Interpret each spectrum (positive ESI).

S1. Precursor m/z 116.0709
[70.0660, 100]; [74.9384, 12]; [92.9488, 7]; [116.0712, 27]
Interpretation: [M+H]+ of C5H9NO2, probably Proline, O=C(O)C1CCCN1. (p = 0.78). Retention time: 1.5 min.
Peak formulas, by exact mass: 116.0712 precursor | 70.0660 C4H8N+ pyrrolinium (proline/pyrrolidine immonium)
Possible structures for C5H9NO2 [M+H]+ (probability): Proline, O=C(O)C1CCCN1: 0.78 | 2-(prop-1-enylamino)acetic acid, CC=CNCC(=O)O: 0.03 | none of these: 0.19

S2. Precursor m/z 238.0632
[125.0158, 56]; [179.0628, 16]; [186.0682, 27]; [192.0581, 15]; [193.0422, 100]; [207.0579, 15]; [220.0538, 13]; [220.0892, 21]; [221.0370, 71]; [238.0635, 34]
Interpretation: Likely formula C12H12ClNO2 ([M+H]+, ion C12H13ClNO2+). (p = 0.75). Retention time: 1.8 min.
Peak formulas, by exact mass: 238.0635 precursor | 221.0370 C12H10ClO2+ (NH3 lost) | 220.0538 C12H11ClNO+ (H2O lost) | 193.0422 C11H10ClO+ (CH3NO lost) | 192.0581 C11H11ClN+ (CH2O2 lost) | 179.0628 C11H12Cl+ (CHNO2 lost) | 125.0158 C7H6Cl+
Possible structures for C12H12ClNO2 [M+H]+ (probability): 4-amino-4-(2-chlorophenyl)cyclohexane-1,3-dione, NC1(c2ccccc2Cl)CCC(=O)CC1=O: 0.26 | 3-amino-3-(2-chlorophenyl)cyclohexane-1,2-dione, NC1(c2ccccc2Cl)CCCC(=O)C1=O (in silico): 0.05 | none of these: 0.69

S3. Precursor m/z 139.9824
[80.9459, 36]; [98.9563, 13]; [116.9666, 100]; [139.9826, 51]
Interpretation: Likely inorganic or metal-containing ion. (p = 0.80). Retention time: 1.4 min.

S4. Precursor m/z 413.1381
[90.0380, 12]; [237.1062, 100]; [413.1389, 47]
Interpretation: Likely formula C18H24N2O7S ([M+H]+, ion C18H25N2O7S+). (p = 0.78). Retention time: 1.8 min.
Peak formulas, by exact mass: 413.1389 precursor | 237.1062 C12H17N2OS+ | 90.0380 C3H8NS+
Possible structures for C18H24N2O7S [M+H]+ (probability): Cc1cc(OC2OC(C(=O)O)C(O)C(O)C2O)cc(C)c1NC1=NCCCS1: 0.28 | Cc1ccc(OC2OC(C(=O)O)C(O)C(O)C2O)c(C)c1NC1=NCCCS1: 0.26 | none of these: 0.46

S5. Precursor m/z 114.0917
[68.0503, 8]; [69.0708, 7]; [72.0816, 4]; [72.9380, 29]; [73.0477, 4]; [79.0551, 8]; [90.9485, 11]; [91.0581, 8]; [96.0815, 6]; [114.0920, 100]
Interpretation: Likely formula C6H11NO ([M+H]+, ion C6H12NO+). Retention time: 1.6 min.

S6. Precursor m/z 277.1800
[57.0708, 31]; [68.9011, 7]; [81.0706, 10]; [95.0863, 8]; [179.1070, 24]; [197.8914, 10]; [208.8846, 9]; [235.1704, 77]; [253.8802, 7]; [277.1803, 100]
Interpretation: Likely formula C17H24O3 ([M+H]+, ion C17H25O3+). (p = 0.78). Retention time: 1.6 min.
Peak formulas, by exact mass: 277.1803 precursor | 235.1704 C15H23O2+ (C2H2O lost) | 179.1070 C11H15O2+ (C6H10O lost) | 95.0863 C7H11+ | 81.0706 C6H9+ | 57.0708 C4H9+
Possible structures for C17H24O3 [M+H]+ (probability): (2,6-ditert-butyl-4-formylphenyl) acetate, CC(=O)Oc1c(C(C)(C)C)cc(C=O)cc1C(C)(C)C: 0.38 | (2,4-ditert-butyl-6-formylphenyl) acetate, CC(=O)Oc1c(C=O)cc(C(C)(C)C)cc1C(C)(C)C: 0.05 | (3,6-ditert-butyl-2-formylphenyl) acetate, CC(=O)Oc1c(C(C)(C)C)ccc(C(C)(C)C)c1C=O: 0.03 | CC(=O)OC=C1C=C(C(C)(C)C)C(=O)C(C(C)(C)C)=C1: 0.03 | none of these: 0.51

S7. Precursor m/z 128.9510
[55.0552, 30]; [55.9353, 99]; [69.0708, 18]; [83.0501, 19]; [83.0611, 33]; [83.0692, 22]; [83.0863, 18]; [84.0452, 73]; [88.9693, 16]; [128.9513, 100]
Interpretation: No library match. Formula: undetermined. Retention time: 1.4 min.

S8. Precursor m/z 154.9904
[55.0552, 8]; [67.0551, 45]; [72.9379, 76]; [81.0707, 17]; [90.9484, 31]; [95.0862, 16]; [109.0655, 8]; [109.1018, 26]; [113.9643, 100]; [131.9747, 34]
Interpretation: Likely iron adduct ion: FeC4H7N2O+. (p = 0.95). Retention time: 1.6 min.

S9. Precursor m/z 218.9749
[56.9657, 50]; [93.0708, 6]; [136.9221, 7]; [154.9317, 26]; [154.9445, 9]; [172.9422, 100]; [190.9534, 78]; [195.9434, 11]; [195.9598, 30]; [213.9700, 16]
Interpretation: Likely inorganic or metal-containing ion. (p = 0.80). Retention time: 1.5 min.

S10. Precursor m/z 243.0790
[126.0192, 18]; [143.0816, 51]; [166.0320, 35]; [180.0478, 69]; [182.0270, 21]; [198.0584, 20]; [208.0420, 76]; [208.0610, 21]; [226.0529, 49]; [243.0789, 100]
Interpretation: Likely iron adduct ion: FeC9H19N2O2+. (p = 0.89). Retention time: 1.7 min.

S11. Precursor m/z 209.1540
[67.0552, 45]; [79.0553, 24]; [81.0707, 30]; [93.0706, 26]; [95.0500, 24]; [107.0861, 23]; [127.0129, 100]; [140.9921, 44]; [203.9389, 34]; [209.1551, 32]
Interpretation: Ion formula probably C13H21O2+. (p = 0.75). Retention time: 1.8 min.
Peak formulas, by exact mass: 209.1551 precursor | 107.0861 C8H11+ | 95.0500 C6H7O+ | 93.0706 C7H9+ | 81.0707 C6H9+ | 79.0553 C6H7+ | 67.0552 C5H7+

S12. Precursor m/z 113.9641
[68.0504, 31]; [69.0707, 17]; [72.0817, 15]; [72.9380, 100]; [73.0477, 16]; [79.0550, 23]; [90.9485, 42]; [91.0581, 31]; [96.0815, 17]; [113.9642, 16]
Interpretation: Likely iron adduct ion: FeC2H4NO+. (p = 0.97). Retention time: 1.8 min.

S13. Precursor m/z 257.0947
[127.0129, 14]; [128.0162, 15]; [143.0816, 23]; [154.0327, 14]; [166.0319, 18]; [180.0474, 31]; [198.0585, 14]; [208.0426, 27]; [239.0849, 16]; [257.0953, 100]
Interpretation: Likely iron adduct ion: FeC10H21N2O2+. (p = 0.72). Retention time: 1.4 min.

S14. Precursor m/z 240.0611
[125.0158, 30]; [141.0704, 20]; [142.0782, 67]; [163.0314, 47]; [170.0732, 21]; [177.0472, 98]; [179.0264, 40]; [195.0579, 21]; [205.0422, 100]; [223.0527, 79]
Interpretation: Likely calcium adduct ion: CaC9H16N2OS+. (p = 0.57). Retention time: 1.8 min.

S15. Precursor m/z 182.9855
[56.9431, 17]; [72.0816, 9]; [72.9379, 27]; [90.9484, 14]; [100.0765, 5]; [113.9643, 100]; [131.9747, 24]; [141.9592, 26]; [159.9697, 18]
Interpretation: Likely inorganic or metal-containing ion. (p = 0.80). Retention time: 1.6 min.

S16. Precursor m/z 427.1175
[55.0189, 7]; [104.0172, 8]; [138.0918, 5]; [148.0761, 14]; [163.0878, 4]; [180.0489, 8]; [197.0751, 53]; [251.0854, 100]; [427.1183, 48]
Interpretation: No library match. Formula candidates: C18H23N2O8S+ 0.70. If right, neutral C18H22N2O8S, [M+H]+. If C18H23N2O8S+: fragments: 251.0854 C12H15N2O2S+, 197.0751 C9H13N2OS+, 180.0489 C9H10NOS+, 163.0878 C9H11N2O+, 148.0761 C9H10NO+, 138.0918 C8H12NO+, 104.0172 C3H6NOS+, 55.0189 C3H3O+. Retention time: 1.6 min.

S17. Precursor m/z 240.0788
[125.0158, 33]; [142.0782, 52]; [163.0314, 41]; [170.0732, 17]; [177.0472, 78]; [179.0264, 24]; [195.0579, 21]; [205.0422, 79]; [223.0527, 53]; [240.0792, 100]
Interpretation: Tentatively Hydroxynorketamine, NC1(c2ccccc2Cl)CCCC(O)C1=O (C12H14ClNO2, [M+H]+). (p = 0.70). Retention time: 1.6 min.
Peak formulas, by exact mass: 240.0792 precursor | 223.0527 C12H12ClO2+ (NH3 lost) | 205.0422 C12H10ClO+ (H2O + NH3 lost) | 195.0579 C11H12ClO+ (CH3NO lost) | 179.0264 C10H8ClO+ (C2H7NO lost) | 177.0472 C11H10Cl+ (CH5NO2 lost) | 170.0732 C12H10O+• | 163.0314 C10H8Cl+ (C2H7NO2 lost) | 142.0782 C11H10+• | 125.0158 C7H6Cl+
Possible structures for C12H14ClNO2 [M+H]+ (probability): Hydroxynorketamine, NC1(c2ccccc2Cl)CCCC(O)C1=O: 0.70 | 2-amino-2-(2-chlorophenyl)-5-hydroxycyclohexan-1-one, NC1(c2ccccc2Cl)CCC(O)CC1=O: 0.08 | none of these: 0.22

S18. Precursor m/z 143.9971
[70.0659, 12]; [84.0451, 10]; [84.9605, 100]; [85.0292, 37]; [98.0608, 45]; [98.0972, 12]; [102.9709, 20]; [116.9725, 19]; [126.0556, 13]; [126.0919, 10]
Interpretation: Likely calcium adduct ion: CaC4H5N2Na+. This scan alone may not settle the call. (p = 0.78). Retention time: 1.8 min.

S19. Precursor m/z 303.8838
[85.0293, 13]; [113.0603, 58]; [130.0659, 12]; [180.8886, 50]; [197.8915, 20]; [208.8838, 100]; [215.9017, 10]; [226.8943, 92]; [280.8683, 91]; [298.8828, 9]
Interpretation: Likely inorganic or metal-containing ion. (p = 0.80). Retention time: 1.4 min.

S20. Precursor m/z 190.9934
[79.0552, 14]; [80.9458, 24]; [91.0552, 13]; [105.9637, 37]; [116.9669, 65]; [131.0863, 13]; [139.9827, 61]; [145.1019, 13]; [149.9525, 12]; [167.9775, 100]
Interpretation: Likely inorganic or metal-containing ion. (p = 0.80). Retention time: 1.8 min.

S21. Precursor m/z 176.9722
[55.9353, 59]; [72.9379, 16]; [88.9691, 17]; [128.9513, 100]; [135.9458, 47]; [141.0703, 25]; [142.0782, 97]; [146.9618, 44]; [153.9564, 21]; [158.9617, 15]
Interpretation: Likely inorganic or metal-containing ion. (p = 0.80). Retention time: 1.7 min.

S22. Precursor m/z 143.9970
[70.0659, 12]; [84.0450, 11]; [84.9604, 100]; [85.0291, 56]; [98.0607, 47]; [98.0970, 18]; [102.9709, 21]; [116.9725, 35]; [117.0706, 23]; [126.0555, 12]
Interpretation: Likely calcium adduct ion: CaC4H5N2Na+. This scan alone may not settle the call. (p = 0.78). Retention time: 1.4 min.

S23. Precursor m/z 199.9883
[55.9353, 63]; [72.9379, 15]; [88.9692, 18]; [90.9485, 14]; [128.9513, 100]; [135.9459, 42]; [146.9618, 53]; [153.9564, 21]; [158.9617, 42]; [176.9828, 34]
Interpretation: Likely inorganic or metal-containing ion. (p = 0.80). Retention time: 1.7 min.

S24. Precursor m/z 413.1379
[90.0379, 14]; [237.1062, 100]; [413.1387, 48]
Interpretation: Likely formula C18H24N2O7S ([M+H]+, ion C18H25N2O7S+). (p = 0.78). Retention time: 1.4 min.
Peak formulas, by exact mass: 413.1387 precursor | 237.1062 C12H17N2OS+ | 90.0379 C3H8NS+
Possible structures for C18H24N2O7S [M+H]+ (probability): Cc1cc(OC2OC(C(=O)O)C(O)C(O)C2O)cc(C)c1NC1=NCCCS1: 0.28 | Cc1ccc(OC2OC(C(=O)O)C(O)C(O)C2O)c(C)c1NC1=NCCCS1: 0.26 | none of these: 0.46

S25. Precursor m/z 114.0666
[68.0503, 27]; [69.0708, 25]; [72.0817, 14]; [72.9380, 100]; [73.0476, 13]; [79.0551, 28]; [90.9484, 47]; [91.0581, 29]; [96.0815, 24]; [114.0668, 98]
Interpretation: Composition C4H8N3O+; not identified further. This scan alone may not settle the call. Retention time: 1.6 min.

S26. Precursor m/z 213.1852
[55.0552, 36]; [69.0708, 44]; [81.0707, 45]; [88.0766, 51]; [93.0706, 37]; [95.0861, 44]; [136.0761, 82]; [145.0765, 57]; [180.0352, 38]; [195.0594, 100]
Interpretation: Composition C13H25O2+; not identified further. Retention time: 1.7 min.

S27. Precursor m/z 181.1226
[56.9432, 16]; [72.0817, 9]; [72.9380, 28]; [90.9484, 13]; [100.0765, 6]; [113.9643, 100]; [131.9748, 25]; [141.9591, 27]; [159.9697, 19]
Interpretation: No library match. Formula: undetermined. By mass alone: 72.0817 C4H10N+. Retention time: 1.8 min.

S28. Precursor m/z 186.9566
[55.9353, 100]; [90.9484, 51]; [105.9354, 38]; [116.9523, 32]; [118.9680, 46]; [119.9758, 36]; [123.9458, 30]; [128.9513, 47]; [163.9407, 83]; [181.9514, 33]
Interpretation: Likely inorganic or metal-containing ion. (p = 0.80). Retention time: 1.5 min.

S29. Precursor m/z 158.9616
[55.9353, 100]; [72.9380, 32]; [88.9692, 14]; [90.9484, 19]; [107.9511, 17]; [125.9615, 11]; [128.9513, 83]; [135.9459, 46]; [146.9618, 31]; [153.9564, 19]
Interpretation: Likely inorganic or metal-containing ion. (p = 0.80). Retention time: 1.6 min.

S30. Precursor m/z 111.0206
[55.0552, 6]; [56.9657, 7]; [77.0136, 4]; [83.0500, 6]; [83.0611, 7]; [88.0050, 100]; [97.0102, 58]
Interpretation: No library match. Formula: undetermined. Retention time: 1.5 min.

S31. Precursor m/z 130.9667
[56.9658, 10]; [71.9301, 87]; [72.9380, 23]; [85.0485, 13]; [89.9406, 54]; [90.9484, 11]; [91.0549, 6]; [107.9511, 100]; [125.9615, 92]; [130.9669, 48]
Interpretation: Likely inorganic or metal-containing ion. (p = 0.80). Retention time: 1.7 min.

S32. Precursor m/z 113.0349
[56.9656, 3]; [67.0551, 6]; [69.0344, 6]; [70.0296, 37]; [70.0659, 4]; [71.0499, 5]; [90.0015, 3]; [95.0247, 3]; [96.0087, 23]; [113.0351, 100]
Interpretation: [M+H]+ of C4H4N2O2, probably Uracil, O=c1cc[nH]c(=O)[nH]1. Class: Diazines. This scan alone may not settle the call. (p = 0.74). Retention time: 1.5 min.
Peak formulas, by exact mass: 113.0351 precursor | 96.0087 C4H2NO2+ (NH3 lost) | 95.0247 C4H3N2O+ (H2O lost) | 70.0296 C3H4NO+ (HNCO lost)
Possible structures for C4H4N2O2 [M+H]+ (probability): Uracil, O=c1cc[nH]c(=O)[nH]1: 0.74 | none of these: 0.26

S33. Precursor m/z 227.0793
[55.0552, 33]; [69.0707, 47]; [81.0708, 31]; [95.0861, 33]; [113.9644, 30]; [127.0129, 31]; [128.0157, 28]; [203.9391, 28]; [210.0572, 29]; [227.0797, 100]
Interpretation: [M+Na]+ of C11H12N2O2, probably Tryptophan, NC(Cc1c[nH]c2ccccc12)C(=O)O. Retention time: 1.6 min.

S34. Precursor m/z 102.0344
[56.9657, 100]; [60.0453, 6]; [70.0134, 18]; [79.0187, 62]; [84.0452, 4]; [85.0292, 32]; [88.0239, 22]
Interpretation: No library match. Formula: undetermined. Retention time: 1.7 min.

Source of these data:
Organism: Mus musculus
Instrument: Q Exactive Plus
Preparation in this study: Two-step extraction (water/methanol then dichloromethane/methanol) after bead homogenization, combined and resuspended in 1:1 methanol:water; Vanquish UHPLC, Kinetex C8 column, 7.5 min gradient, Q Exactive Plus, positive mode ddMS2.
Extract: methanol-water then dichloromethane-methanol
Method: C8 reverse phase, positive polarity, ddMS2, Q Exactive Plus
Material: plasma
Health: influenza
Latitude and longitude as deposited: 35.19 N, 97.44 W
Treatment: influenza A virus infection
Title: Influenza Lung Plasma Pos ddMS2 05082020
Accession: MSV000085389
